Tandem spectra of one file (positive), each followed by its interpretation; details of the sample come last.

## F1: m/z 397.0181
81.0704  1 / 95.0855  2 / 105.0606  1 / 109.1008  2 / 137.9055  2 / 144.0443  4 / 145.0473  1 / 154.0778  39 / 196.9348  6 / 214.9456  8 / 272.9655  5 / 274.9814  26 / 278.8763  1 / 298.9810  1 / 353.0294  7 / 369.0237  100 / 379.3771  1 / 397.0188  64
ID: Losses from the precursor: CO to 369.0237. Ranked ion formulas (unconfirmed): C19H14BrN2O3+, score 0.13. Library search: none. It comes off at 446 s.

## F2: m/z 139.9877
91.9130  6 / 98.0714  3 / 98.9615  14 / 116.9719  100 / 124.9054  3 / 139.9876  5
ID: Likely inorganic or metal-containing ion. A better scan would help confirm this. It comes off at 446 s.

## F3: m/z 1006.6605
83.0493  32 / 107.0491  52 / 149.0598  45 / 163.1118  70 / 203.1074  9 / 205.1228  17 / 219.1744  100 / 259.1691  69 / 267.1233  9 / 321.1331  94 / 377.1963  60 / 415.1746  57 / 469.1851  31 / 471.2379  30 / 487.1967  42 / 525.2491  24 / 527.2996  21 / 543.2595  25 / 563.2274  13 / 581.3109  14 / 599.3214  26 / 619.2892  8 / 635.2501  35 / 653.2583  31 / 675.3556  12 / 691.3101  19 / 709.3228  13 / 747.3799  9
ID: Ion formula probably C59H92NO12+. It comes off at 446 s.
Possible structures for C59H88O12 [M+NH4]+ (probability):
CC(C)(C)c1cc(CCC(=O)OCC(COC(=O)CCO)(COC(=O)CCc2cc(C(C)(C)C)c(O)c(C(C)(C)C)c2)COC(=O)CCc2cc(C(C)(C)C)c(O)c(C(C)(C)C)c2)cc(C(C)(C)C)c1O (in silico) 0.10
not listed 0.90
Annotated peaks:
83.0493: C5H7O+
107.0491: C7H7O+
149.0598: C9H9O2+
163.1118: C11H15O+
203.1074: C13H15O2+
205.1228: C13H17O2+
219.1744: C15H23O+
259.1691: C17H23O2+
267.1233: C14H19O5+
321.1331: C17H21O6+
377.1963: C21H29O6+
415.1746: C23H27O7+
469.1851: C26H29O8+
471.2379: C27H35O7+
487.1967: C26H31O9+
563.2274: C32H35O9+
581.3109: C34H45O8+
599.3214: C34H47O9+
619.2892: C36H43O9+
653.2583: C35H41O12+
675.3556: C40H51O9+
709.3228: C39H49O12+

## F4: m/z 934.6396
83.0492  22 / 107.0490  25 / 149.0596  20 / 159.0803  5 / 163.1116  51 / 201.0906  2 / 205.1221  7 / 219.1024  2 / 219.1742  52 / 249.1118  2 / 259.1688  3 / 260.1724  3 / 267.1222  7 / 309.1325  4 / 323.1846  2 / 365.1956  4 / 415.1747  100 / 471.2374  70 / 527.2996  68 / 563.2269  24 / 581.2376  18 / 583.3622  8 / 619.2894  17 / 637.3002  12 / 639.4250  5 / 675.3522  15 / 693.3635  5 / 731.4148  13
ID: Likely CC(C)(C)c1cc(CCC(=O)OCC(CO)(COC(=O)CCc2cc(C(C)(C)C)c(O)c(C(C)(C)C)c2)COC(=O)CCc2cc(C(C)(C)C)c(O)c(C(C)(C)C)c2)cc(C(C)(C)C)c1O (C56H84O10, [M+NH4]+). It comes off at 450 s.
Possible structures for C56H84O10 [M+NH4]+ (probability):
CC(C)(C)c1cc(CCC(=O)OCC(CO)(COC(=O)CCc2cc(C(C)(C)C)c(O)c(C(C)(C)C)c2)COC(=O)CCc2cc(C(C)(C)C)c(O)c(C(C)(C)C)c2)cc(C(C)(C)C)c1O 0.75
not listed 0.25
Annotated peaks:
83.0492: C5H7O+
107.0490: C7H7O+ hydroxybenzyl
149.0596: C9H9O2+
159.0803: C11H11O+
163.1116: C11H15O+
205.1221: C13H17O2+
219.1742: C15H23O+ (piece *Cc1cc(C(C)(C)C)c(O)c(C(C)(C)C)c1)
267.1222: C14H19O5+
309.1325: C16H21O6+
365.1956: C20H29O6+
415.1747: C23H27O7+
471.2374: C27H35O7+
527.2996: C31H43O7+
581.2376: C32H37O10+
583.3622: C35H51O7+
637.3002: C36H45O10+
639.4250: C39H59O7+
693.3635: C40H53O10+

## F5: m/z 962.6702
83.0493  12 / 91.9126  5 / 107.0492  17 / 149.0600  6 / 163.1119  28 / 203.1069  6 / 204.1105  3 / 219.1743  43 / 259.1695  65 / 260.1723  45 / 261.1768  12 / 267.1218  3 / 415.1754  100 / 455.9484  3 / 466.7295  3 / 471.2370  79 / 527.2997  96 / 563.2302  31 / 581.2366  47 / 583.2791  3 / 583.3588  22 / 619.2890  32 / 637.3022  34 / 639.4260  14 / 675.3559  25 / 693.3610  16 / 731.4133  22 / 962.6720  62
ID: Fragments with one fitting formula: 163.1119 C11H15O+, 107.0492 C7H7O+, 83.0493 C5H7O+. No formula scored well. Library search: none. It comes off at 451 s.

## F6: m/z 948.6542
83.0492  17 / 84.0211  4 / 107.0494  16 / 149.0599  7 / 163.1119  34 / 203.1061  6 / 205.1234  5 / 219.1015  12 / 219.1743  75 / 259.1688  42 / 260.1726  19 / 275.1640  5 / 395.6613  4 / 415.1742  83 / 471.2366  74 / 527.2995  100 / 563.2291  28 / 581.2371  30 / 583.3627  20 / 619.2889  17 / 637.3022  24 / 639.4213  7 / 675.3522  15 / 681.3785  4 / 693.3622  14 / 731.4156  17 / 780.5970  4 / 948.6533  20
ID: Fragments with one fitting formula: 163.1119 C11H15O+, 107.0494 C7H7O+, 83.0492 C5H7O+. No formula scored well. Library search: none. It comes off at 451 s.

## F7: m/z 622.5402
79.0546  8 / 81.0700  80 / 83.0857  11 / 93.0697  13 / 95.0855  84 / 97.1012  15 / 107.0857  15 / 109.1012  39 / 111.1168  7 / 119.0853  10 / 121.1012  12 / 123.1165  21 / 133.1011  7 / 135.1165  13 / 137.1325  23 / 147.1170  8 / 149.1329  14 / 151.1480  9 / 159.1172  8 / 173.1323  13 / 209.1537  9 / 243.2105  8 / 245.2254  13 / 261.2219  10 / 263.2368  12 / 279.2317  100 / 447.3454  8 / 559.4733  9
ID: Ion formula probably C38H72NO5+. It comes off at 456 s.
Annotated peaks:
79.0546: C6H7+
81.0700: C6H9+
83.0857: C6H11+
93.0697: C7H9+
95.0855: C7H11+
97.1012: C7H13+
107.0857: C8H11+
109.1012: C8H13+
111.1168: C8H15+
119.0853: C9H11+
121.1012: C9H13+
123.1165: C9H15+
133.1011: C10H13+
135.1165: C10H15+
137.1325: C10H17+
147.1170: C11H15+
149.1329: C11H17+
151.1480: C11H19+
159.1172: C12H15+
173.1323: C13H17+
209.1537: C13H21O2+
243.2105: C18H27+
245.2254: C18H29+
261.2219: C18H29O+
263.2368: C18H31O+
279.2317: C18H31O2+
559.4733: C36H63O4+ (C2H9NO lost)

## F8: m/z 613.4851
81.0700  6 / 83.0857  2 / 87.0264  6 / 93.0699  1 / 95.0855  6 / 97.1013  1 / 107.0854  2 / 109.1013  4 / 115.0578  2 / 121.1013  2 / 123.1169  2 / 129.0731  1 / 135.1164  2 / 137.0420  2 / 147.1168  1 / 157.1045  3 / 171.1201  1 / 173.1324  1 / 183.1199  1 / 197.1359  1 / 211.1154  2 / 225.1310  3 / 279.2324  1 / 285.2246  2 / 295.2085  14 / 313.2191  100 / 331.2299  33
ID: Ion formula probably C39H65O5+. A better scan would help confirm this. It comes off at 459 s.

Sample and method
Organism or sample type: Homo sapiens
Mass spectrometer: Q Exactive
Sample: extract: methanol-water (1:1); clinical group: no disease reported; material: tooth powder; method: C18 reverse phase, ESI positive, Q Exactive
Study: phase2 1000 teeth
Repository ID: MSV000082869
